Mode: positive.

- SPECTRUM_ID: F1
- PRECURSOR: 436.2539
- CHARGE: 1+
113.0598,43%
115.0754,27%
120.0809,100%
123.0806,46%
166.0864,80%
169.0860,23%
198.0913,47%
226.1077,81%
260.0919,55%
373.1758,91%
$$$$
By mass alone: 123.0806 C8H11O+, 115.0754 C6H11O2+, 113.0598 C6H9O2+. No formula scored well. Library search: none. Eluted at 4.8 min.

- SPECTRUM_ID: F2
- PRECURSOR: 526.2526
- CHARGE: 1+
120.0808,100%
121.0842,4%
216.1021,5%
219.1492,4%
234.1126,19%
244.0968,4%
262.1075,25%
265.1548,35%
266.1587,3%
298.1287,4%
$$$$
Likely formula C28H35N3O7 ([M+H]+, ion C28H36N3O7+). Class: Carboxylic acids and derivatives. Eluted at 4.8 min.
Peak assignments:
  216.1021 C13H14NO2+
  219.1492 C13H19N2O+
  234.1126 C13H16NO3+
  262.1075 C14H16NO4+
  265.1548 C14H21N2O3+
  298.1287 C14H20NO6+
Candidates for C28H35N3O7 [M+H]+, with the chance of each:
  CC(C)C(NC(=O)C(Cc1ccccc1)NC(=O)C(Cc1ccccc1)NC(=O)CCCC(=O)O)C(=O)O (in silico) 0.10
  other 0.90

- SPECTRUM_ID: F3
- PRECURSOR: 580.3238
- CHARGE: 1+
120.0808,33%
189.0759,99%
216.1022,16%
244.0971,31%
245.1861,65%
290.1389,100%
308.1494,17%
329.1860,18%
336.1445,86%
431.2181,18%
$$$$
Formula candidates: C29H46N3O9+ 0.27. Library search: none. Eluted at 4.8 min.

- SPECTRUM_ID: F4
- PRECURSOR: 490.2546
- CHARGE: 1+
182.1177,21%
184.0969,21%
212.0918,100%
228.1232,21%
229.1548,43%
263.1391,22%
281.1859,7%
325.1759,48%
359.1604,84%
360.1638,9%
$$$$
Likely formula C25H35N3O7 ([M+H]+, ion C25H36N3O7+). Eluted at 4.8 min.
Peak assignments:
  182.1177 C10H16NO2+
  184.0969 C9H14NO3+
  212.0918 C10H14NO4+
  228.1232 C11H18NO4+
  229.1548 C11H21N2O3+
  263.1391 C14H19N2O3+
  281.1859 C15H25N2O3+
  325.1759 C16H25N2O5+
  359.1604 C19H23N2O5+

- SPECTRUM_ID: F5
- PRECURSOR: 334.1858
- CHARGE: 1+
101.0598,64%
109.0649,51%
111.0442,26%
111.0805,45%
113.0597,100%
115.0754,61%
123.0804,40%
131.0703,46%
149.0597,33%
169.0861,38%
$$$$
Likely formula C15H24O7 ([M+NH4]+, ion C15H28NO7+). Eluted at 4.8 min.
Peak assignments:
  101.0598 C5H9O2+
  109.0649 C7H9O+
  111.0442 C6H7O2+
  111.0805 C7H11O+
  113.0597 C6H9O2+
  115.0754 C6H11O2+
  123.0804 C8H11O+
  131.0703 C6H11O3+
  149.0597 C9H9O2+
  169.0861 C9H13O3+

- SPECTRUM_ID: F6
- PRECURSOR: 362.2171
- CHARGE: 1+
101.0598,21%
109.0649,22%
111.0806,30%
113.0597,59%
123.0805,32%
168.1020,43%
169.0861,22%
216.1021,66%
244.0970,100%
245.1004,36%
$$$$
Tentative composition C17H32NO7+. This scan alone may not settle the call. Eluted at 4.9 min.
Peak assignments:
  101.0598 C5H9O2+
  109.0649 C7H9O+
  111.0806 C7H11O+
  113.0597 C6H9O2+
  123.0805 C8H11O+
  168.1020 C9H14NO2+
  169.0861 C9H13O3+

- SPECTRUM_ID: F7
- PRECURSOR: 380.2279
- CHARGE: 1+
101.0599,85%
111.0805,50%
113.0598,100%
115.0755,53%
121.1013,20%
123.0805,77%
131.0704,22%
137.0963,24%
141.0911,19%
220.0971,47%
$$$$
Likely formula C17H30O8 ([M+NH4]+, ion C17H34NO8+). Eluted at 4.9 min.
Peak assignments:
  101.0599 C5H9O2+
  111.0805 C7H11O+
  113.0598 C6H9O2+
  115.0755 C6H11O2+
  121.1013 C9H13+
  123.0805 C8H11O+
  131.0704 C6H11O3+
  137.0963 C9H13O+
  141.0911 C8H13O2+

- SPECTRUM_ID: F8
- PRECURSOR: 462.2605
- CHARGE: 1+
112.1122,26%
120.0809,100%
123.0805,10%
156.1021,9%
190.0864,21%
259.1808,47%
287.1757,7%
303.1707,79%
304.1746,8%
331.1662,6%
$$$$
Likely formula C24H35N3O6 ([M+H]+, ion C24H36N3O6+). Class: Carboxylic acids and derivatives. Eluted at 5.0 min.
Peak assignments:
  112.1122 C7H14N+
  123.0805 C8H11O+
  156.1021 C8H14NO2+
  190.0864 C11H12NO2+
  259.1808 C16H23N2O+
  287.1757 C17H23N2O2+
  303.1707 C17H23N2O3+
  331.1662 C18H23N2O4+

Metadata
Sample origin: Chitinophaga sp. CF118
Instrument: Q Exactive
Preparation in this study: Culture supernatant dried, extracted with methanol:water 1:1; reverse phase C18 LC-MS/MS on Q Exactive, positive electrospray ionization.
Strain: Chitinophaga sp. CF118
Medium: R2A
Material: culture supernatant
Extract: methanol-water (1:1)
Method: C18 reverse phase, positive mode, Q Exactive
Data set: Populus trees 153 microbial isolates
